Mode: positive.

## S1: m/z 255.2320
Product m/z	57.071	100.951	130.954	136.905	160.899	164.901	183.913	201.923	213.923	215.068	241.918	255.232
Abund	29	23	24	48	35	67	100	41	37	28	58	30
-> Ion formula probably C16H31O2+. This spectrum alone may not be enough to confirm it. Much of the strong signal is not assigned to this ion. The spectrum may be mixed. RT = 0.1 min CE 32.

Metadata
Sample origin: Homo sapiens
Acquired on: Thermo Q Exactive HF-X Orbitrap
Material: seminal plasma
Clinical group: normal semen quality
Birth outcome: Not-live birth
Sample: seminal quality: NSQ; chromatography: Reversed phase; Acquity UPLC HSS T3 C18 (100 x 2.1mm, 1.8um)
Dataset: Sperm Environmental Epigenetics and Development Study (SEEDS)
